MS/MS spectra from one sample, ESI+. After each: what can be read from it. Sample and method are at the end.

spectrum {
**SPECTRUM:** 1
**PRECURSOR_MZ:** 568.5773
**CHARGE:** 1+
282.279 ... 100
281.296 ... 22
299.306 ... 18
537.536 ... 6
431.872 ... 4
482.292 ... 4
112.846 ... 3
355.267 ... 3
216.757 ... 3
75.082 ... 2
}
[M+NH4]+ of C35H70N2O2; a weak lead is N-[2-(hexadecanoylamino)ethyl]heptadecanamide, CCCCCCCCCCCCCCCCC(=O)NCCNC(=O)CCCCCCCCCCCCCCC or something close to it. Estimated probability 0.58. Retention 8.8 min.
Structure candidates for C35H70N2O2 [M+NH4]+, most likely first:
- N-[2-(hexadecanoylamino)ethyl]heptadecanamide, CCCCCCCCCCCCCCCCC(=O)NCCNC(=O)CCCCCCCCCCCCCCC, p=0.58
- something else, p=0.42
Peak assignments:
- 537.536 = C34H69N2O2+ (loss of CH5N)
- 299.306 = C18H39N2O+
- 282.279 = C18H36NO+
- 281.296 = C18H37N2+

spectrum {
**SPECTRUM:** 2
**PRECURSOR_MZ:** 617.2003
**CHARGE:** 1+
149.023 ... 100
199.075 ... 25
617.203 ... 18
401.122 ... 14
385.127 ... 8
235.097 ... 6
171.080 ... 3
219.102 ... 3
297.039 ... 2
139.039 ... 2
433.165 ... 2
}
Candidate ion formulas, none certain: C34H33O11+ (97% of fragment height). Retention 6.1 min.

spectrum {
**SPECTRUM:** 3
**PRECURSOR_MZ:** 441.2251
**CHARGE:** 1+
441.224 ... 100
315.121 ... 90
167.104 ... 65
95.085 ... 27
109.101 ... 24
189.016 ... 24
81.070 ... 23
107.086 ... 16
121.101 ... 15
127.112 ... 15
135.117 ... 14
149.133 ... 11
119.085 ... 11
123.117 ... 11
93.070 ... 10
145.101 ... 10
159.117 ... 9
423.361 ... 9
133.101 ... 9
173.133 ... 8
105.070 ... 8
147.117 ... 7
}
Best ion formula, uncertain: C24H34NaO6+. Estimated probability 0.63. Retention 6.0 min.
Structure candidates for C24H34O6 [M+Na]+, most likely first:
- dioctanoyl benzene-1,2-dicarboxylate, CCCCCCCC(=O)OC(=O)c1ccccc1C(=O)OC(=O)CCCCCCC, p=0.20
- bis(2-ethyl-5-oxohexyl) benzene-1,2-dicarboxylate, CCC(CCC(C)=O)COC(=O)c1ccccc1C(=O)OCC(CC)CCC(C)=O, p=0.06
- bis(2-ethylhexanoyl) benzene-1,2-dicarboxylate, CCCCC(CC)C(=O)OC(=O)c1ccccc1C(=O)OC(=O)C(CC)CCCC, p=0.03
- something else, p=0.71
Peak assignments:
- 441.224 = precursor
- 315.121 = C16H20NaO5+
- 189.016 = C8H6NaO4+
- 173.133 = C13H17+
- 167.104 = C8H16NaO2+
- 159.117 = C12H15+
- 149.133 = C11H17+
- 147.117 = C11H15+
- 145.101 = C11H13+
- 135.117 = C10H15+
- 133.101 = C10H13+
- 127.112 = C8H15O+
- 123.117 = C9H15+
- 119.085 = C9H11+
- 109.101 = C8H13+
- 107.086 = C8H11+
- 105.070 = C8H9+
- 95.085 = C7H11+
- 93.070 = C7H9+
- 81.070 = C6H9+

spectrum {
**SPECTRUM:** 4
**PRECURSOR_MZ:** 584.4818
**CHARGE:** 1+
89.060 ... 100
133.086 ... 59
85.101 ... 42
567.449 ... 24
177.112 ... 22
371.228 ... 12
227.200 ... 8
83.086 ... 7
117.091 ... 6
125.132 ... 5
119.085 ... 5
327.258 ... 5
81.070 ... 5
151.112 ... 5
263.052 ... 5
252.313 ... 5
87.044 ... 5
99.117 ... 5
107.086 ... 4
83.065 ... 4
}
Small ions: 133.086 C6H13O3+, 125.132 C9H17+, 119.085 C9H11+, 117.091 C6H13O2+, 89.060 C4H9O2+, 85.101 C6H13+, 83.086 C6H11+. Often a marker: 133.086 (polyethylene glycol unit), 89.060 (polyethylene glycol unit); isomers are possible. Retention 6.7 min.

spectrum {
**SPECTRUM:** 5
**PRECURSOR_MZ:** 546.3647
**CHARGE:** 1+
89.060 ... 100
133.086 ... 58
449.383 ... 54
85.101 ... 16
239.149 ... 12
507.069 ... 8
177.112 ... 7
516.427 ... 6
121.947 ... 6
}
C25H56NO9S+; most likely C25H52O9S as [M+NH4]+. No structure assigned. Likely class: Organic sulfuric acids and derivatives. Estimated probability 0.90. Retention 7.4 min.
Structure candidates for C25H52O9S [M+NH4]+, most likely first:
- CCCCCCCCCCCCCCCOCCOCCOCCOCCOCCOS(=O)(=O)O, p=0.47
- something else, p=0.53
Peak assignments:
- 449.383 = C25H53O6+ (loss of H3NO3S)
- 239.149 = C10H23O6+
- 177.112 = C8H17O4+
- 133.086 = C6H13O3+
- 89.060 = C4H9O2+
- 85.101 = C6H13+

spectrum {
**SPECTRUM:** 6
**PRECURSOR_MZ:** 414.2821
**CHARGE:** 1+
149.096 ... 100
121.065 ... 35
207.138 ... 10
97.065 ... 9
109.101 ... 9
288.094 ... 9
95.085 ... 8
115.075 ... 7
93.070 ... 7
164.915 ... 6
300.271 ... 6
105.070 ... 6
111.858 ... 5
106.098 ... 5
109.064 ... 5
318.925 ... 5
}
Small ions: 149.096 C10H13O+, 121.065 C8H9O+, 109.101 C8H13+, 106.098 C3H12N3O+, 105.070 C8H9+, 97.065 C6H9O+, 95.085 C7H11+, 93.070 C7H9+. Candidate ion formulas, none certain: C20H41NNaO6+ (72% of fragment height). Retention 5.9 min.

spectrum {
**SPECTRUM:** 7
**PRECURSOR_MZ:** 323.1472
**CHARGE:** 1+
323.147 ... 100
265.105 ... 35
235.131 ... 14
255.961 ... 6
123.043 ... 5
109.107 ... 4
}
Best ion formula, uncertain: C15H24NaO6+. Estimated probability 0.54. Retention 8.5 min.
Peak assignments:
- 323.147 = precursor
- 265.105 = C12H18NaO5+ (loss of C3H6O)
- 235.131 = C12H20NaO3+ (loss of C3H4O3)
- 123.043 = C5H8NaO2+

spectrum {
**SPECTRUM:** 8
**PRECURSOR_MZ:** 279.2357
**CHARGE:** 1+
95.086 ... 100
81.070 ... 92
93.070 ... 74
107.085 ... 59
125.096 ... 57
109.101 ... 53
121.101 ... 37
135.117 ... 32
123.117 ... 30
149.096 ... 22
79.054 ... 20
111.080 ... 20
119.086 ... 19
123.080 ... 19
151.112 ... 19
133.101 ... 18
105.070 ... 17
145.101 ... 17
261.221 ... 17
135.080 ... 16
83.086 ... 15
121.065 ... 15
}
Small ions: 79.054 C6H7+. Retention 6.0 min.

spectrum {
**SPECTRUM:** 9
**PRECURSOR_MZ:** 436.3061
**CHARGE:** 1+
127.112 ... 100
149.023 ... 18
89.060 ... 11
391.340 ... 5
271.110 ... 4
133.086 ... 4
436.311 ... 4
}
Best ion formula, uncertain: C25H42NO5+. Estimated probability 0.88. Retention 7.3 min.
Peak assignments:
- 436.311 = precursor
- 149.023 = C8H5O3+
- 127.112 = C8H15O+

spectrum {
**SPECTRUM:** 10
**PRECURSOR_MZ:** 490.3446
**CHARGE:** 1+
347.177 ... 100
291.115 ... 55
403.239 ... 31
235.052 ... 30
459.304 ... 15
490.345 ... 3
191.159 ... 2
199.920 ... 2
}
Best ion formula, uncertain: C29H49NO3P+. This ion alone may not settle the call. Estimated probability 0.51. Retention 8.4 min.
Peak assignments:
- 490.345 = precursor
- 459.304 = C28H44O3P+ (loss of CH5N)
- 403.239 = C24H36O3P+ (loss of C5H13N)
- 347.177 = C20H28O3P+
- 291.115 = C16H20O3P+
- 235.052 = C12H12O3P+

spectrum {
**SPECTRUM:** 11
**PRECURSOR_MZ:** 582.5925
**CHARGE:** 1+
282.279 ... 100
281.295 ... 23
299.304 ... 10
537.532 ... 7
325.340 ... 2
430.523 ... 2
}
Best ion formula, uncertain: C36H76N3O2+. Estimated probability 0.51. Retention 8.8 min.
Structure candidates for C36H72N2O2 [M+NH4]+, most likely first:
- N-[2-(hexadecanoylamino)ethyl]octadecanamide, CCCCCCCCCCCCCCCCCC(=O)NCCNC(=O)CCCCCCCCCCCCCCC, p=0.43
- something else, p=0.57
Peak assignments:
- 282.279 = C18H36NO+
- 281.295 = C18H37N2+

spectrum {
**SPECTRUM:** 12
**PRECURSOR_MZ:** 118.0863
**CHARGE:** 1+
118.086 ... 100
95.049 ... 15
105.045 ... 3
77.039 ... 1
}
Best ion formula, uncertain: C5H12NO2+. Retention 5.9 min.

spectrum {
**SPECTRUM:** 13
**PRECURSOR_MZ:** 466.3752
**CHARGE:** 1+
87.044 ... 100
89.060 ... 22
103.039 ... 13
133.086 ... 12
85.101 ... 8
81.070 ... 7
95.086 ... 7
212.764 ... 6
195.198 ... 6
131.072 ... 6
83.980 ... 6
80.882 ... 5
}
C24H52NO7+; most likely C24H48O7 as [M+NH4]+. No structure assigned. Likely class: Carboxylic acids and derivatives. Estimated probability 0.86. Retention 7.3 min.
Structure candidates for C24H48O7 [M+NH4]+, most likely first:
- CCCCCCCCCCCCOCCOCCOCCOCCOCCOC(C)=O, p=0.30
- CCCCCCCCCCCCCCOCCOCCOCCOCCOCC(=O)O, p=0.13
- CCCCCCCCCCCCCCOC(=O)COCCOCCOCCOCCO (in silico), p=0.03
- something else, p=0.54
Peak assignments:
- 103.039 = C4H7O3+
- 95.086 = C7H11+
- 87.044 = C4H7O2+
- 85.101 = C6H13+
- 81.070 = C6H9+

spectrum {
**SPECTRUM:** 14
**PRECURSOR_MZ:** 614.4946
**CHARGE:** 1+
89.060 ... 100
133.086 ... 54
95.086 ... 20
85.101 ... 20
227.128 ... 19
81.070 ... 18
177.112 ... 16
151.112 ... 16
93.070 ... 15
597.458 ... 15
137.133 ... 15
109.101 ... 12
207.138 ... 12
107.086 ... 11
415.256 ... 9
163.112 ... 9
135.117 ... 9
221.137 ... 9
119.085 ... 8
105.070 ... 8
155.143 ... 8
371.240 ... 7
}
Small ions: 163.112 C11H15O+, 155.143 C10H19O+, 151.112 C10H15O+, 137.133 C10H17+, 135.117 C10H15+, 133.086 C6H13O3+, 119.085 C9H11+, 109.101 C8H13+, 107.086 C8H11+, 105.070 C8H9+, 95.086 C7H11+, 93.070 C7H9+, 89.060 C4H9O2+, 85.101 C6H13+, 81.070 C6H9+. Often a marker: 133.086 (polyethylene glycol unit), 89.060 (polyethylene glycol unit); isomers are possible. Retention 6.7 min.

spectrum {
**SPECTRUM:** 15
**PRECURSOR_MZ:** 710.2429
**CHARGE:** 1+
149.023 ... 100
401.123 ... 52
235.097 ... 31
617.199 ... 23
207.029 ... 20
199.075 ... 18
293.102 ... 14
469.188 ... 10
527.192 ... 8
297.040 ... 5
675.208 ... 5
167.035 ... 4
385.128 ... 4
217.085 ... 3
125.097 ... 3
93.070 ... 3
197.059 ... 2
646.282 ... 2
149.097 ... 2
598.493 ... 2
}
Candidate ion formulas, none certain: C36H40NO14+ (93% of fragment height). Retention 6.1 min.

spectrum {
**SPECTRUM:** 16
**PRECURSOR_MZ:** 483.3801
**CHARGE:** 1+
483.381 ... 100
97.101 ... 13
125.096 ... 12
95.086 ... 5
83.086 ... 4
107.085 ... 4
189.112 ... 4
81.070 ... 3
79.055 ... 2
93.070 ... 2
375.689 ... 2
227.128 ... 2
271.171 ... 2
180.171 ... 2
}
Best ion formula, uncertain: C27H51N2O5+. This ion alone may not settle the call. Estimated probability 0.52. Retention 7.7 min.
Peak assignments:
- 483.381 = precursor
- 227.128 = C12H19O4+
- 189.112 = C9H17O4+
- 107.085 = C8H11+
- 97.101 = C7H13+
- 95.086 = C7H11+
- 93.070 = C7H9+
- 83.086 = C6H11+
- 81.070 = C6H9+
- 79.055 = C6H7+

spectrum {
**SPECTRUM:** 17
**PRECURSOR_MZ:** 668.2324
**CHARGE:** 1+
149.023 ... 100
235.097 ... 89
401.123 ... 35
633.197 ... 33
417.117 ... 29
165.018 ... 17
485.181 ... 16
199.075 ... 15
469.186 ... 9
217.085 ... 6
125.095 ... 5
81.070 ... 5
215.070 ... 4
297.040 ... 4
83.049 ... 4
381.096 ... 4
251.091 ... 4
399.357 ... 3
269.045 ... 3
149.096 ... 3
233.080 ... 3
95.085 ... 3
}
Precursor loses H2O + NH3 to 633.197. Candidate ion formulas, none certain: C34H38NO13+ (98% of fragment height). Retention 6.1 min.

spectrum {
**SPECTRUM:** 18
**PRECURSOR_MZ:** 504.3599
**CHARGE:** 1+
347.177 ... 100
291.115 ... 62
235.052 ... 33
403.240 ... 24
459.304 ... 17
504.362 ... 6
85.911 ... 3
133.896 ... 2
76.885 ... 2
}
Candidate ion formulas, none certain: C30H51NO3P+ (88% of fragment height). Retention 8.4 min.

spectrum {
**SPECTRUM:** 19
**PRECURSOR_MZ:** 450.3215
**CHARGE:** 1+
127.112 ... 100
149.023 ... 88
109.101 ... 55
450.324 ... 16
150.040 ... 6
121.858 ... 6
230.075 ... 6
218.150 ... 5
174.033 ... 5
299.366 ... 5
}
C26H44NO5+; most likely C26H40O5 as [M+NH4]+. No structure assigned. Likely class: Benzene and substituted derivatives. Estimated probability 0.70. Retention 7.1 min.
Peak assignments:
- 450.324 = precursor
- 150.040 = C4H8NO5+
- 149.023 = C8H5O3+
- 127.112 = C8H15O+
- 109.101 = C8H13+

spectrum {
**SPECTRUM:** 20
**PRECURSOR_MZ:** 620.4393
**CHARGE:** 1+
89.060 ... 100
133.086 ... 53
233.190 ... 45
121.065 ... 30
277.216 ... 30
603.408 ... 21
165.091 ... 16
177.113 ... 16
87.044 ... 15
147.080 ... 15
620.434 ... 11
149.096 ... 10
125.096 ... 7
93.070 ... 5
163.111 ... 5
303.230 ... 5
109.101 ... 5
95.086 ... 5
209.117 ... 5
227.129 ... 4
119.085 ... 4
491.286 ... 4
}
[M+NH4]+ of C32H58O10; best candidate, uncertain: Igepal CA, CC(C)(C)CC(C)(C)c1ccc(OCCOCCOCCOCCOCCOCCOCCOCCOCCO)cc1. Likely class: Benzene and substituted derivatives. Estimated probability 0.53. Retention 6.0 min.
Structure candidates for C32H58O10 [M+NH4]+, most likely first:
- Igepal CA, CC(C)(C)CC(C)(C)c1ccc(OCCOCCOCCOCCOCCOCCOCCOCCOCCO)cc1, p=0.53
- CCCCCCCCc1ccc(OCCOCCOCCOCCOCCOCCOCCOCCOCCO)cc1, p=0.13
- something else, p=0.34
Peak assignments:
- 620.434 = precursor
- 603.408 = C32H59O10+ (loss of NH3)
- 491.286 = C24H43O10+
- 277.216 = C18H29O2+
- 233.190 = C16H25O+
- 209.117 = C12H17O3+
- 177.113 = C8H17O4+
- 165.091 = C10H13O2+
- 163.111 = C11H15O+
- 149.096 = C10H13O+
- 147.080 = C10H11O+
- 133.086 = C6H13O3+
- 121.065 = C8H9O+
- 119.085 = C9H11+
- 109.101 = C8H13+
- 95.086 = C7H11+
- 93.070 = C7H9+
- 89.060 = C4H9O2+
- 87.044 = C4H7O2+

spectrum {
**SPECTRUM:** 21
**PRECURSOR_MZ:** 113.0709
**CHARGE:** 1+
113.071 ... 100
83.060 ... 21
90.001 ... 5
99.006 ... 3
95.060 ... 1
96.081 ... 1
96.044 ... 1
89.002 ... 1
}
C5H9N2O+; most likely C5H8N2O as [M+H]+. No structure assigned. Estimated probability 0.84. Retention 9.7 min.
Peak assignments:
- 113.071 = precursor
- 96.044 = C5H6NO+ (loss of NH3)
- 95.060 = C5H7N2+ (loss of H2O)
- 83.060 = C4H7N2+ (loss of CH2O)

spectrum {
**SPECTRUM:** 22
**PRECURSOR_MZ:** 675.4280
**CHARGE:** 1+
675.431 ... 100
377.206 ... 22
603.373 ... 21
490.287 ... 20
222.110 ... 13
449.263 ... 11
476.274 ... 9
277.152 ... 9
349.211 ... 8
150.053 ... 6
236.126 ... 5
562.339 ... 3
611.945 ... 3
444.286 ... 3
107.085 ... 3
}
Best ion formula, uncertain: C34H60N4NaO8+. Estimated probability 0.51. Retention 7.1 min.
Peak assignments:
- 675.431 = precursor
- 562.339 = C31H48NO8+
- 490.287 = C24H41N3NaO6+
- 444.286 = C25H38N3O4+
- 377.206 = C20H29N2O5+
- 277.152 = C13H22N2NaO3+
- 236.126 = C11H19NNaO3+
- 222.110 = C10H17NNaO3+
- 150.053 = C6H9NNaO2+
- 107.085 = C8H11+

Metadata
Study organism: Homo sapiens
Acquired on: Q Exactive
Preparation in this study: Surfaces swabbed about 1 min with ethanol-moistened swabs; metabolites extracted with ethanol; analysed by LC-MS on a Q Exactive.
Extract: ethanol
Setting: house
Material: surface swab
Study: Homechem LCMS data
Accession: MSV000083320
